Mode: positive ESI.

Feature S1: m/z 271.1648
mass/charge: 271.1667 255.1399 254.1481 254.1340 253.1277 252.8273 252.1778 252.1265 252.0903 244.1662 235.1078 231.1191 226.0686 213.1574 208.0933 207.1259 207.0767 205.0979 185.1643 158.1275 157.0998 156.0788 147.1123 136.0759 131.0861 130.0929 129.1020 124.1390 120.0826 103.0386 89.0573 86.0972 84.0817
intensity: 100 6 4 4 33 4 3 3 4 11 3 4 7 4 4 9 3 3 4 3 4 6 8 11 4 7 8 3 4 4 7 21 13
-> Ion formula probably C13H23N2O4+. This ion alone may not settle the call. Retention 100 s.

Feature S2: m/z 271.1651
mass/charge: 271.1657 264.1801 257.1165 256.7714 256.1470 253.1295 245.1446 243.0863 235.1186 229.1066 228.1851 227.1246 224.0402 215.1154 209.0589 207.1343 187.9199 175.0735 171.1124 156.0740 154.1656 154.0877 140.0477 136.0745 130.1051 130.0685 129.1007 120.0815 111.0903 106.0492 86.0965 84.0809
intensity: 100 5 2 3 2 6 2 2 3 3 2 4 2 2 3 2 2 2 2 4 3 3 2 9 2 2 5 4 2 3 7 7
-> Ion formula probably C13H23N2O4+. This ion alone may not settle the call. Retention 102 s.

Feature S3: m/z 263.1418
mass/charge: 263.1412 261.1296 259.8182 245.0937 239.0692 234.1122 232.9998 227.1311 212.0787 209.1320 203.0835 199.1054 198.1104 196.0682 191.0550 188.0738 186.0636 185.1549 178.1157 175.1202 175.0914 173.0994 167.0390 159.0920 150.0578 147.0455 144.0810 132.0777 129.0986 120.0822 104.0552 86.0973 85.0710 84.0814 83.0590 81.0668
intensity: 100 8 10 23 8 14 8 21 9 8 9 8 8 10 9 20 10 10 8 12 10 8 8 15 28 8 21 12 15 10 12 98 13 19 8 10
label: [precursor] - - - - - - - - [C8H21N2O2S+ (loss of C3H2O)] - - - - - [C8H14NO2S+ (loss of C3H9NO)] - - - - - [C9H17OS+ (loss of C2H6N2O2)] - [C10H11N2+] [C5H12NO2S+] - [C10H10N+] - - - - [C5H12N+] - [C5H10N+] - -
-> C11H23N2O3S+; most likely C11H22N2O3S as [M+H]+. No structure assigned. This scan alone may not settle the call. (p = 0.70). Retention 99 s.

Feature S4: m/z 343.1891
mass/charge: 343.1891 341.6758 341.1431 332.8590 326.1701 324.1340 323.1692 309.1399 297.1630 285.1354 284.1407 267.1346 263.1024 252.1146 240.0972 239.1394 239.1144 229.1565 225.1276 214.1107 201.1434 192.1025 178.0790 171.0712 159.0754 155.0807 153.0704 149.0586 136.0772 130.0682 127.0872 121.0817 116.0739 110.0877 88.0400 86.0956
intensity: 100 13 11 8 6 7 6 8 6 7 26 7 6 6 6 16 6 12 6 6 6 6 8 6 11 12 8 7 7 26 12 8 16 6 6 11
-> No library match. No confident formula. By mass alone: 153.0704 C12H9+, 127.0872 C6H11N2O+. Retention 100 s.

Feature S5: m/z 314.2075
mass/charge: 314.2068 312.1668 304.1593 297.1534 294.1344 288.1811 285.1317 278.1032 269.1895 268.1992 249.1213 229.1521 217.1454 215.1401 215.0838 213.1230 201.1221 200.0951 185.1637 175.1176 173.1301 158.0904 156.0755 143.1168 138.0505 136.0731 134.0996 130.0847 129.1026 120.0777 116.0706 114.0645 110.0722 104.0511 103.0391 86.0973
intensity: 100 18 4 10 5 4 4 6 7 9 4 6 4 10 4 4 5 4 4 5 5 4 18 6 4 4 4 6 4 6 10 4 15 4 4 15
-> Ion formula probably C15H28N3O4+. This scan alone may not settle the call. Retention 99 s.

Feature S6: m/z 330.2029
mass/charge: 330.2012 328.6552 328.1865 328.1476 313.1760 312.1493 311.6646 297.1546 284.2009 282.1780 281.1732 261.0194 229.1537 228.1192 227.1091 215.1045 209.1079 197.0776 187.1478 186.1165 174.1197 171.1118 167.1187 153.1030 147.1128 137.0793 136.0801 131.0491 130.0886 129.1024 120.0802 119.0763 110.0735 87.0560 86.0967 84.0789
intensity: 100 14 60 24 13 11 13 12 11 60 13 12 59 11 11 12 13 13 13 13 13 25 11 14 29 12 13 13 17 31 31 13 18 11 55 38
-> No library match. No confident formula. Precursor loses NH3 to 313.1760. By mass alone: 147.1128 C6H15N2O2+, 129.1024 C6H13N2O+, 120.0802 C8H10N+, 86.0967 C5H12N+. Often a marker: 120.0802 (phenylalanine immonium), 86.0967 (leucine or isoleucine immonium); isomers are possible. Retention 103 s.

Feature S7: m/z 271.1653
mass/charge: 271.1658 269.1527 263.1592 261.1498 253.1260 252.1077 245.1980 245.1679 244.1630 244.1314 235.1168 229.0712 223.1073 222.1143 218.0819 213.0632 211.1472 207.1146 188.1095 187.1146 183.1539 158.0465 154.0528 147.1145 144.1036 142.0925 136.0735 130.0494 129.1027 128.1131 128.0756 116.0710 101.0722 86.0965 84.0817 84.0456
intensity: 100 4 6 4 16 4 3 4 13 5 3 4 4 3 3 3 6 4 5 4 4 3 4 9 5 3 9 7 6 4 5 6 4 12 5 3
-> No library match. No confident formula. By mass alone: 158.0465 C7H4N5+, 130.0494 C5H8NO3+, 129.1027 C6H13N2O+, 116.0710 C5H10NO2+, 86.0965 C5H12N+. Often a marker: 86.0965 (leucine or isoleucine immonium); isomers are possible. Retention 99 s.

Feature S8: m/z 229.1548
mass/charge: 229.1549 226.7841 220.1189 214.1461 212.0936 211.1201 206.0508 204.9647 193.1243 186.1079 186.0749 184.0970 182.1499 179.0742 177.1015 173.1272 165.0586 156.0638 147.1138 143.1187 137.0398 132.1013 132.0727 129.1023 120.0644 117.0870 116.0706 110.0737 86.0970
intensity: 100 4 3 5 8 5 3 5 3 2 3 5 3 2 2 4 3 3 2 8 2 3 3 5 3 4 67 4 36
label: [precursor] - - - - - - - - - - [C9H14NO3+ (loss of C2H7N)] - - - - - - - [C7H15N2O+ (loss of C4H6O2)] - [C6H14NO2+ (loss of C5H7NO)] - [C6H13N2O+] - - [C5H10NO2+] - [C5H12N+]
-> C11H21N2O3+; most likely C11H20N2O3 as [M+H]+. No structure assigned. (p = 0.87). Retention 103 s.
Ranked candidates for C11H20N2O3 [M+H]+: H-Ile-Pro-OH, CCC(C)C(N)C(=O)N1CCCC1C(=O)O: 0.14 | Leucylproline, CC(C)CC(N)C(=O)N1CCCC1C(=O)O: 0.10 | other: 0.76

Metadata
Organism or sample type: Mus musculus
Acquired on: maXis
Sample: material: cecum; treatment: saline control
Title: CalTech murine model autism study
